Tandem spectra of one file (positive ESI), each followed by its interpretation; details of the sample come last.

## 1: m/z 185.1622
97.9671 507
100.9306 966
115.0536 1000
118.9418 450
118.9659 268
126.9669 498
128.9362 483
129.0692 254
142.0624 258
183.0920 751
Tentative composition C10H21N2O+. This scan alone may not settle the call. Much of the strong signal is not assigned to this ion. Observed at 271 s.

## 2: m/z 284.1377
95.0582 62 (C5H7N2+)
110.0696 1000 (C5H8N3+)
116.0688 292 (C5H10NO2+)
130.0637 546 (C9H8N+)
131.0671 68
138.0650 56 (C6H8N3O+)
170.0600 33
178.1336 195
223.1551 241
251.1499 109
[M+H]+ of C16H17N3O2; probably cyclo(L-Trp-L-Pro), O=C1NC(Cc2c[nH]c3ccccc23)C(=O)N2CCCC12 or a near isomer. Class: Carboxylic acids and derivatives. Observed at 288 s.
Ranked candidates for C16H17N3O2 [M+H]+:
  cyclo(L-Trp-L-Pro), O=C1NC(Cc2c[nH]c3ccccc23)C(=O)N2CCCC12: 0.79
  not listed: 0.21

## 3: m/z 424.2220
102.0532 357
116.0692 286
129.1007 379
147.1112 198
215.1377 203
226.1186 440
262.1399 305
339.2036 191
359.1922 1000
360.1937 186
Candidate ion formulas, none certain: C24H30N3O4+ (93% of fragment height). Small ions: 116.0692 C5H10NO2+, 102.0532 C4H8NO2+. Observed at 289 s.

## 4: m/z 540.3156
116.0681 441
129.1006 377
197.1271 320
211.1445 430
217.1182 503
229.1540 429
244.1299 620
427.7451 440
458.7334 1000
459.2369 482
Small ions: 116.0681 C5H10NO2+. Observed at 290 s.

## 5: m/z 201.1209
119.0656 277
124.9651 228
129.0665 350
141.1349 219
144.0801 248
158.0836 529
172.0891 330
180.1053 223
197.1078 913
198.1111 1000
Not annotated. Observed at 293 s.

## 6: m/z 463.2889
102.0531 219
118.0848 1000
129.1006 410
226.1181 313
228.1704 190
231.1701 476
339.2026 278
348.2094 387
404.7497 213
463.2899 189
Small ions: 118.0848 C5H12NO2+, 102.0531 C4H8NO2+. Observed at 311 s.

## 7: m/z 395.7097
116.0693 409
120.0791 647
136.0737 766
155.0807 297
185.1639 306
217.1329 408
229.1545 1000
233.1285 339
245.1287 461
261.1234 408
Small ions: 116.0693 C5H10NO2+. Observed at 345 s.

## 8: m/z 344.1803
98.0585 132 (C5H8NO+)
110.0686 132 (C5H8N3+)
112.1109 634 (C7H14N+)
126.1260 1000 (C8H16N+)
147.0750 165 (C5H11N2O3+)
169.1323 171 (C9H17N2O+)
225.1958 594 (C13H25N2O+)
226.1991 134
244.1291 134 (C10H18N3O4+)
253.1909 748 (C14H25N2O2+)
Tentative composition C15H26N3O6+. This spectrum alone may not be enough to confirm it. Observed at 358 s.

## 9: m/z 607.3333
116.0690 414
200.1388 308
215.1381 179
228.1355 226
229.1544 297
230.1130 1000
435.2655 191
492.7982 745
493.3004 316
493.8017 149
Small ions: 116.0690 C5H10NO2+. Observed at 359 s.

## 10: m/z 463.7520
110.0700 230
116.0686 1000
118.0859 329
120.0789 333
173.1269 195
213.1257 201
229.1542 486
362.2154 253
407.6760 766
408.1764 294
Small ions: 118.0859 C5H12NO2+, 116.0686 C5H10NO2+. Observed at 360 s.

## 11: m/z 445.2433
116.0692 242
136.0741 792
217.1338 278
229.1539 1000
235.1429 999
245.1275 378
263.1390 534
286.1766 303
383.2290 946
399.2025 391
Candidate ion formulas, none certain: C23H33N4O5+ (94% of fragment height). Losses from the precursor: C2H6O to 399.2025. Small ions: 116.0692 C5H10NO2+. Observed at 363 s.

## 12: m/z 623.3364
116.0698 61 (C5H10NO2+)
212.1033 251
229.1541 1000
230.1129 62
230.1587 88
281.1492 292
309.1449 111
395.1905 98 (C18H27N4O6+)
440.2513 107
606.3122 102 (C29H44N5O9+)
C29H47N6O9+; most likely C29H46N6O9 as [M+H]+. No structure assigned. Observed at 365 s.

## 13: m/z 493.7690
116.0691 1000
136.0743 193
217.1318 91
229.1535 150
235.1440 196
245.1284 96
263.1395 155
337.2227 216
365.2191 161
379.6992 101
Small ions: 116.0691 C5H10NO2+. Observed at 366 s.

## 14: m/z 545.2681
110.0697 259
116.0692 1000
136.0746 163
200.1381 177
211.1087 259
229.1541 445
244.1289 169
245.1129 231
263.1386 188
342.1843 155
Losses from the precursor: C8H13NO5 to 342.1843. Small ions: 116.0692 C5H10NO2+. Observed at 368 s.

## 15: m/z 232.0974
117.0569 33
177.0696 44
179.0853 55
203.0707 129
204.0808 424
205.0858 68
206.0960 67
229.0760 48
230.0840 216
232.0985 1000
Candidate ion formulas, none certain: C10H18NO3S+ (66% of fragment height). Observed at 375 s.

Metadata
The study covers: Xenorhabdus, Photorhabdus
MS platform: impact
Preparation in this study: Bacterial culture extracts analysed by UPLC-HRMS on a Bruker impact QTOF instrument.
Title: Xenorhabdus Photorhabdus GoetheUni
Tags: Xenorhabdus, Photorhabus
